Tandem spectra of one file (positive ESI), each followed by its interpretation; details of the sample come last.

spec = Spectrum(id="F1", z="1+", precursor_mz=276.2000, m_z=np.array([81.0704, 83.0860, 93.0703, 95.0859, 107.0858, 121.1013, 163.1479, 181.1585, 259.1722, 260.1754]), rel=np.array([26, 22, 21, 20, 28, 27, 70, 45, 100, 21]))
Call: By mass alone: 83.0860 C6H11+. Tentative formulas, best first: C14H30NO2S+, score 0.40. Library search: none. tR 4.1 min.

spec = Spectrum(id="F2", z="1+", precursor_mz=408.1200, m_z=np.array([114.0664, 258.0313, 286.0261, 287.0294, 288.0232, 295.2265, 318.0523, 320.0495, 346.0836, 408.1204]), rel=np.array([88, 13, 100, 20, 27, 10, 27, 8, 11, 14]), annotation=["", "C14H9ClNO2+", "C12H11ClO6+•", "", "", "", "C16H13ClNO4+ (C4H10O2 lost)", "C19H11ClNO2+ (CH12O4 lost)", "C18H17ClNO4+ (C2H6O2 lost)", "C20H23ClNO6+ precursor"])
Call: Best ion formula, uncertain: C20H23ClNO6+. Likely class: Benzene and substituted derivatives. tR 4.1 min.
Chance of each structure for C20H22ClNO6 [M+H]+: 0.43 CCOC(=O)c1c(COCCO)nc(C)c(C(=O)OC)c1-c1ccccc1Cl; 0.57 none of these

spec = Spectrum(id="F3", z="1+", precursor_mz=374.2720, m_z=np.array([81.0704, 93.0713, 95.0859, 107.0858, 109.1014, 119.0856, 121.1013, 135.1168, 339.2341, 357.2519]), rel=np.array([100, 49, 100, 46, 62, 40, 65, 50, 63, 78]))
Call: By mass alone: 119.0856 C9H11+, 109.1014 C8H13+, 107.0858 C8H11+, 95.0859 C7H11+, 81.0704 C6H9+. Formula: undetermined. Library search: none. tR 4.2 min.

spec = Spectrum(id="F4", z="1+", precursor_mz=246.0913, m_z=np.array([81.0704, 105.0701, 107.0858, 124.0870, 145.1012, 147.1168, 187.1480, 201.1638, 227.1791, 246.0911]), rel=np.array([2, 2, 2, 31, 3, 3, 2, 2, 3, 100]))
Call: By mass alone: 107.0858 C8H11+, 105.0701 C8H9+, 81.0704 C6H9+. Formula: undetermined. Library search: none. tR 4.2 min.

spec = Spectrum(id="F5", z="1+", precursor_mz=286.2739, m_z=np.array([81.0704, 83.0861, 95.0860, 97.1016, 109.1027, 121.1013, 135.1168, 203.0702, 233.2263, 286.2737]), rel=np.array([13, 10, 16, 9, 10, 11, 11, 13, 11, 100]), annotation=["C6H9+", "C6H11+", "C7H11+", "C7H13+", "", "", "", "", "C17H29+ (2 H2O + NH3 lost)", "C17H36NO2+ precursor"])
Call: Best ion formula, uncertain: C17H36NO2+. tR 4.1 min.

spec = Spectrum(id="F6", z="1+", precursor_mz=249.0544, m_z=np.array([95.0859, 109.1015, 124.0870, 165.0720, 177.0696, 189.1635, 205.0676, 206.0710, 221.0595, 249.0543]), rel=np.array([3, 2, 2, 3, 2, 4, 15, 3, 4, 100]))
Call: Losses from the precursor: CO to 221.0595. By mass alone: 109.1015 C8H13+, 95.0859 C7H11+. Formula: undetermined. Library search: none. tR 4.1 min.

spec = Spectrum(id="F7", z="1+", precursor_mz=359.2911, m_z=np.array([95.0859, 115.0868, 116.0708, 116.0902, 137.0962, 301.1774, 323.2690, 341.2796, 343.2636, 359.2882]), rel=np.array([6, 100, 9, 6, 7, 8, 9, 11, 7, 6]), annotation=["C7H11+", "C5H11N2O+", "C5H10NO2+", "", "C9H13O+", "", "C19H35N2O2+ (2 H2O lost)", "C19H37N2O3+ (H2O lost)", "", "C19H39N2O4+ precursor"])
Call: [M+H]+ of C19H38N2O4; a weak lead is 3-hydroxytetradecanoyl ornithine, CCCCCCCCCCCC(O)CC(=O)NC(CCCN)C(=O)O or something close to it. Likely class: Carboxylic acids and derivatives. tR 4.2 min.
Chance of each structure for C19H38N2O4 [M+H]+: 0.67 3-hydroxytetradecanoyl ornithine, CCCCCCCCCCCC(O)CC(=O)NC(CCCN)C(=O)O; 0.33 none of these

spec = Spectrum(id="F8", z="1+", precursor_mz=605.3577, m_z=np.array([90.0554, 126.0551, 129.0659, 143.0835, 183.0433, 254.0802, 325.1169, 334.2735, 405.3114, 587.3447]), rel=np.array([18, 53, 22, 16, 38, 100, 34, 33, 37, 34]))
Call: By mass alone: 129.0659 C5H9N2O2+, 90.0554 C3H8NO2+. Tentative formulas, best first: C34H50N2NaO6+, score 0.10. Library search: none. tR 4.2 min.

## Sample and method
Source given for the study: Homo sapiens
Instrument: Q Exactive
Preparation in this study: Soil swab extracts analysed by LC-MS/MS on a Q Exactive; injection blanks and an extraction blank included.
Time: 10 days since placement
Treatment: corpse decomposition
Material: soil beneath corpse left hip
Health: post rupture
Setting: pine forest
Data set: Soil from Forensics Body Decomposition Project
Tags: Corpse, Swab, Decomposition
Accession: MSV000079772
